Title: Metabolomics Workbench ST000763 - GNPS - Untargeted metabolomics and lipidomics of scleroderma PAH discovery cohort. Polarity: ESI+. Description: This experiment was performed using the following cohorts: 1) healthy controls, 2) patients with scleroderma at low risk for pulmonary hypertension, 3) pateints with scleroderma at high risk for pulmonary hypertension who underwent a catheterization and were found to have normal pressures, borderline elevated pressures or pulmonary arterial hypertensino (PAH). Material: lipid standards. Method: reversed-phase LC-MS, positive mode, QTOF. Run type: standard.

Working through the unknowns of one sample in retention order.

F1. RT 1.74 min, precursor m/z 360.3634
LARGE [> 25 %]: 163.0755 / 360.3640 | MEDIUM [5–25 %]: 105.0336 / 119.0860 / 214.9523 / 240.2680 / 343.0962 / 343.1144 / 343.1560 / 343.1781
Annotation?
Tentative composition C25H46N+. This scan alone may not settle the call. Some main peaks are unassigned, so the spectrum may be mixed.

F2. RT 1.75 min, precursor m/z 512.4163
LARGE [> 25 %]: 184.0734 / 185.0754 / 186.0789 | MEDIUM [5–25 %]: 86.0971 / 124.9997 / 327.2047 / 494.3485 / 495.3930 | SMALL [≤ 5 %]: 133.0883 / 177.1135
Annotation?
Precursor loses NH3 to 495.3930. Low-mass fragments fit 86.0971 C5H12N+. Formula: undetermined. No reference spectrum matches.

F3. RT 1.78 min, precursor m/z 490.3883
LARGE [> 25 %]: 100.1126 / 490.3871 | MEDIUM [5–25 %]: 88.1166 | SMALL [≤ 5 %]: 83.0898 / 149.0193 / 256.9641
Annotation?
Low-mass fragments fit 100.1126 C6H14N+. Candidate ion formulas, none certain: C30H52NO4+ (score 0.39, explains 44%). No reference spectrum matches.

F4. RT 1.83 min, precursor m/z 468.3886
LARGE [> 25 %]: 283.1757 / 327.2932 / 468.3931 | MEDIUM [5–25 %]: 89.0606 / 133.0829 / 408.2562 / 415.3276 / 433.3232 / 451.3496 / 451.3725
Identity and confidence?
The ion is C24H54NO7+. This scan alone may not settle the call.

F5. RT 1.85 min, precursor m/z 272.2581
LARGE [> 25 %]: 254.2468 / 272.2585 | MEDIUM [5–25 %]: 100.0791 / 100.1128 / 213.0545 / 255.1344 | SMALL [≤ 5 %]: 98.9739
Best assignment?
Tentative composition C16H34NO2+. Confidence 0.80.
Peak assignments: 272.2585 precursor; 254.2468 C16H32NO+ loss of H2O; 100.1128 C6H14N+

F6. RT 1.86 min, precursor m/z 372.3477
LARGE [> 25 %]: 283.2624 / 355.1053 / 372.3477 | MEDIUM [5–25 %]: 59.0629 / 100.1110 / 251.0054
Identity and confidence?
Tentative composition C22H46NO3+. This scan alone may not settle the call.

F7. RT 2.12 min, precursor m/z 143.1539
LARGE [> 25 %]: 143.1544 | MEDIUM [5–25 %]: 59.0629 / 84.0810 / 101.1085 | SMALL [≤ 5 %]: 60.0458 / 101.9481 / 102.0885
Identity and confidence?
C8H19N2+; most likely C8H18N2 as [M+H]+. No structure assigned. Likely class: Organonitrogen compounds. Confidence 0.87.
Chance of each structure for C8H18N2 [M+H]+: N,N'-di(propan-2-yl)ethene-1,2-diamine, CC(C)NC=CNC(C)C, p=6%; N,N'-di(propan-2-yl)ethanimidamide, CC(=NC(C)C)NC(C)C, p=6%; something else, p=88%
Peak assignments: 143.1544 precursor; 101.1085 C5H13N2+ loss of C3H6; 84.0810 C5H10N+ loss of C3H9N

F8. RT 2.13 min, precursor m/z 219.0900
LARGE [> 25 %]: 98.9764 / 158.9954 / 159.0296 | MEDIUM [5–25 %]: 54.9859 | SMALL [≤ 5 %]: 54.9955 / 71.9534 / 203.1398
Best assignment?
Likely metal adduct ion. Confidence 0.71.

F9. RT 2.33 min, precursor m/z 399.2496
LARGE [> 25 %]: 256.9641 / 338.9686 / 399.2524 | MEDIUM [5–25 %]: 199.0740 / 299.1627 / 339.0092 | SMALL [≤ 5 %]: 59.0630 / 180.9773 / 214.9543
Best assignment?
Tentative composition C18H40O7P+. Some main peaks are unassigned, so the spectrum may be mixed.

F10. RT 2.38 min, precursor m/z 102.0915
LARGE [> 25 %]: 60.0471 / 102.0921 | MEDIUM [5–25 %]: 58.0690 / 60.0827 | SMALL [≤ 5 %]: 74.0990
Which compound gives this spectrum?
Tentative composition C5H12NO+.

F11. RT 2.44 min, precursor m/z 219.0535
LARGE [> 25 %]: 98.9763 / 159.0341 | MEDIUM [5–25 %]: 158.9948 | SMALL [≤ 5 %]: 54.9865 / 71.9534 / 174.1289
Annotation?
Likely metal adduct ion. Confidence 0.60.

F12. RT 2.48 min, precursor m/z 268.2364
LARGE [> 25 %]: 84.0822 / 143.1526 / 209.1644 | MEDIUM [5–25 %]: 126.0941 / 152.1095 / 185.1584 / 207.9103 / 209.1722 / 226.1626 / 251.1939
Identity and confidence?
Precursor loses C3H9N to 209.1644. Formula: undetermined. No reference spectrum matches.

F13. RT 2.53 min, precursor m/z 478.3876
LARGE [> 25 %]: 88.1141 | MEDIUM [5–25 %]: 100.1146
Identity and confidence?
The ion is C29H52NO4+. This scan alone may not settle the call.

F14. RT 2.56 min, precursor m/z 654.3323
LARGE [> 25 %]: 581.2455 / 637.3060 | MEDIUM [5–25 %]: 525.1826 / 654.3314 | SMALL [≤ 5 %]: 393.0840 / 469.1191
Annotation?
[M+NH4]+ of C33H50O8P2; best candidate, uncertain: CC(C)(C)c1ccc(OP2(=O)OCC3(CO2)COP(=O)(Oc2ccc(C(C)(C)C)cc2C(C)(C)C)OC3)c(C(C)(C)C)c1. Confidence 0.55.
Chance of each structure for C33H50O8P2 [M+NH4]+: CC(C)(C)c1ccc(OP2(=O)OCC3(CO2)COP(=O)(Oc2ccc(C(C)(C)C)cc2C(C)(C)C)OC3)c(C(C)(C)C)c1, p=55%; something else, p=45%
Peak assignments: 654.3314 precursor; 637.3060 C33H51O8P2+ loss of NH3; 581.2455 C29H43O8P2+ loss of C4H11N; 525.1826 C25H35O8P2+

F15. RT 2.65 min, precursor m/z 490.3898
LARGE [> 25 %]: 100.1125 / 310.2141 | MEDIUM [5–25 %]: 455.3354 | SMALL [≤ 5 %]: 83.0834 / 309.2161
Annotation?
Low-mass fragments fit 100.1125 C6H14N+. Candidate ion formulas, none certain: C30H52NO4+ (score 0.25, explains 67%). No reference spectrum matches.

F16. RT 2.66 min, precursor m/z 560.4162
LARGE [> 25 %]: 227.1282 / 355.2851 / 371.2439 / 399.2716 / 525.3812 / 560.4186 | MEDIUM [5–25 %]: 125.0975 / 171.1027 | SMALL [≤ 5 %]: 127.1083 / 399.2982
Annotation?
Tentative composition C30H58NO8+.
Peak assignments: 560.4186 precursor; 525.3812 C30H53O7+ loss of H2O + NH3; 399.2716 C22H39O6+; 371.2439 C20H35O6+; 355.2851 C21H39O4+; 227.1282 C12H19O4+; 171.1027 C9H15O3+; 125.0975 C8H13O+

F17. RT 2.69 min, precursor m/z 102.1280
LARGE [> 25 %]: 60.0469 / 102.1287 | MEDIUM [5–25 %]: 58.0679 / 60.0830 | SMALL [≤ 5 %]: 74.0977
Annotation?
Tentative composition C6H16N+.

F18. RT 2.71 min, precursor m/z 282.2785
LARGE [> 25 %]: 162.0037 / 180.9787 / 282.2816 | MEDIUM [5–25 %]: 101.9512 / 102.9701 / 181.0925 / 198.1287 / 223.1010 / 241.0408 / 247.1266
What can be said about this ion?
Tentative composition C18H36NO+.

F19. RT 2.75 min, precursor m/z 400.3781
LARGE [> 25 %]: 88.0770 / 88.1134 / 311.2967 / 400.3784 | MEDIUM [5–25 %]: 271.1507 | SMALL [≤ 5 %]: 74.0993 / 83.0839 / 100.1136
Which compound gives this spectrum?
Tentative composition C24H50NO3+. Confidence 0.72.
Chance of each structure for C24H50NO3 [M]+: 2-hydroxyethyl-dimethyl-(2-octadecanoyloxyethyl)azanium, CCCCCCCCCCCCCCCCCC(=O)OCC[N+](C)(C)CCO, p=14%; something else, p=86%
Peak assignments: 400.3784 precursor; 311.2967 C20H39O2+ loss of C4H11NO; 88.1134 C5H14N+; 88.0770 C4H10NO+

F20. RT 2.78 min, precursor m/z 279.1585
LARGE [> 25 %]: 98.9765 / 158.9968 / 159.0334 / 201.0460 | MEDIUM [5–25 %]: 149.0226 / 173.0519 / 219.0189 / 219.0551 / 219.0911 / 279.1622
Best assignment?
Probably not a sample metabolite as such: calcium adduct ion, CaC10H27N2O4+. Confidence 0.73.

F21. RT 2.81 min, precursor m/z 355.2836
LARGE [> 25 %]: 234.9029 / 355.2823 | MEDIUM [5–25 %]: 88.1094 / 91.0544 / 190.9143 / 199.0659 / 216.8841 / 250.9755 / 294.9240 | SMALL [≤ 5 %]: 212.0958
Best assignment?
Low-mass fragments fit 91.0544 C7H7+. Formula: undetermined. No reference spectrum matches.

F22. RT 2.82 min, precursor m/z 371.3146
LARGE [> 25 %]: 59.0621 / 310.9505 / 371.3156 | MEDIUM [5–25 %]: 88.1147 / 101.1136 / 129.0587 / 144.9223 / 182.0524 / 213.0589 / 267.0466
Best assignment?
The ion is C22H43O4+. This scan alone may not settle the call.

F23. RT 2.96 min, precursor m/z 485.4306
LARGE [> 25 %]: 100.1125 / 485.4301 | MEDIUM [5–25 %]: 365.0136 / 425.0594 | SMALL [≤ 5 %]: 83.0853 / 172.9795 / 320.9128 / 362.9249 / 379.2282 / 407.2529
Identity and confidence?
Tentative composition C28H57N2O4+. This scan alone may not settle the call. Confidence 0.71.
Peak assignments: 485.4301 precursor; 100.1125 C6H14N+; 83.0853 C6H11+

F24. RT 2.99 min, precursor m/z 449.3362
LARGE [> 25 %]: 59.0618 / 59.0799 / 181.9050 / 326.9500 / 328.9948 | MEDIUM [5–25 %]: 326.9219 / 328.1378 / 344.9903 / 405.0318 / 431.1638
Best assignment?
Tentative composition C26H45N2O4+. This ion alone may not settle the call.

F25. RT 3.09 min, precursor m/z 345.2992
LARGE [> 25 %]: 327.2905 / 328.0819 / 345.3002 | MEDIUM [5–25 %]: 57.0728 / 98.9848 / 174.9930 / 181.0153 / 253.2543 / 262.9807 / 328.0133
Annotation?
The ion is C20H41O4+.

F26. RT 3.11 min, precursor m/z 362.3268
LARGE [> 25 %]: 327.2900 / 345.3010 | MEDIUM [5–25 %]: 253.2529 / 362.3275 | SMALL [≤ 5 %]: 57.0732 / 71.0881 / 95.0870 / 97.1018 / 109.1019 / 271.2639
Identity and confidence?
Likely the lipid MG 17:0 (C20H40O4, [M+NH4]+). Confidence 0.83.
Peak assignments: 362.3275 precursor; 345.3010 C20H41O4+ loss of NH3; 327.2900 C20H39O3+ loss of H2O + NH3; 271.2639 C17H35O2+ loss of C3H9NO2; 253.2529 C17H33O+

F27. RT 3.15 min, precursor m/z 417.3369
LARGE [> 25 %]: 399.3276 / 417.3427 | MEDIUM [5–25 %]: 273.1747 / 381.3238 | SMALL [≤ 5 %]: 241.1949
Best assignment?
Tentative composition C27H45O3+. Confidence 0.89.
Chance of each structure for C27H44O3 [M+H]+: 7-keto-25-hydroxycholesterol, CC(CCCC(C)(C)O)C1CCC2C3C(=O)C=C4CC(O)CCC4(C)C3CCC12C, p=8%; (5alpha)-3-oxocholestan-26-oic acid, CC(CCCC(C)C1CCC2C3CCC4CC(=O)CCC4(C)C3CCC12C)C(=O)O, p=3%; 2,22,25-trideoxyecdysone, CC(C)CCCC(C)C1CCC2(O)C3=CC(=O)C4CC(O)CCC4(C)C3CCC12C, p=3%; something else, p=86%
Peak assignments: 399.3276 C27H43O2+ loss of H2O; 241.1949 C18H25+

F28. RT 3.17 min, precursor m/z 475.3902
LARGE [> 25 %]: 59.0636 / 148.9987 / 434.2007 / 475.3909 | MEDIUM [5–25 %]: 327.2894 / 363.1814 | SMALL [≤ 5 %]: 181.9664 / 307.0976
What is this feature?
The ion is C29H51N2O3+. This ion alone may not settle the call.

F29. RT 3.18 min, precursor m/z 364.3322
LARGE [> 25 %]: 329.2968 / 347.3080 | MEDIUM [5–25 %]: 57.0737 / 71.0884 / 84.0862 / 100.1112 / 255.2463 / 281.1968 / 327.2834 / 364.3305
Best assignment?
Precursor loses NH3 to 347.3080, H2O + NH3 to 329.2968. Candidate ion formulas, none certain: C22H42N3O+ (score 0.95, explains 37%). If right, neutral C22H41N3O, [M+H]+. Under C22H42N3O+: peaks explained: 347.3080 C22H39N2O+, 329.2968 C22H37N2+, 100.1112 C6H14N+. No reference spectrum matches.

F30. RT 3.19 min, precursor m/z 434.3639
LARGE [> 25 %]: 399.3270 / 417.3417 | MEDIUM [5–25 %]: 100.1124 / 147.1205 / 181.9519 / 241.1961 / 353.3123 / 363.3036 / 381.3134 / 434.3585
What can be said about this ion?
C27H48NO3+; most likely C27H44O3 as [M+NH4]+. No structure assigned. Likely class: Steroids and steroid derivatives. Confidence 0.85.
Peak assignments: 434.3585 precursor; 399.3270 C27H43O2+ loss of H2O + NH3; 381.3134 C27H41O+ loss of 2 H2O + NH3; 363.3036 C27H39+ loss of H9NO3

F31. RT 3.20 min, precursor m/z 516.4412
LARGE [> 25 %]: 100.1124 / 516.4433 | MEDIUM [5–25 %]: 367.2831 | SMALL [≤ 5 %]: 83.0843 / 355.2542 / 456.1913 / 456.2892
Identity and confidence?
Low-mass fragments fit 100.1124 C6H14N+. Candidate ion formulas, none certain: C33H58NO3+ (score 0.13, explains 41%). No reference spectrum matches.

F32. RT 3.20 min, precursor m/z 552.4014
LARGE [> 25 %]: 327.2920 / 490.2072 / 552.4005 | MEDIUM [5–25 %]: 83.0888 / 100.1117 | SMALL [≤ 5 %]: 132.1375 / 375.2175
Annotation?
Tentative composition C28H59NO7P+. Confidence 0.66.
Peak assignments: 552.4005 precursor; 327.2920 C20H39O3+; 132.1375 C7H18NO+; 100.1117 C6H14N+

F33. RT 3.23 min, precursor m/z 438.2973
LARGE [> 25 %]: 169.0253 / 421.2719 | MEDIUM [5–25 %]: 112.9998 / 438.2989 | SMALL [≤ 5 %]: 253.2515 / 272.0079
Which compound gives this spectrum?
Precursor loses NH3 to 421.2719. Candidate ion formulas, none certain: C21H45NO6P+ (score 0.72, explains 83%); C26H41NNaO3+ (score 0.10, explains 80%). Under C21H45NO6P+: fragment formulas: 421.2719 C21H42O6P+, 169.0253 C4H10O5P+, 112.9998 CH6O4P+. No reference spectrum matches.

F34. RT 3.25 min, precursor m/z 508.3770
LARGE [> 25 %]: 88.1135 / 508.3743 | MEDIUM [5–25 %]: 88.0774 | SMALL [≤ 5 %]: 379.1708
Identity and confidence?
Tentative composition C28H55KNO4+. This ion alone may not settle the call.
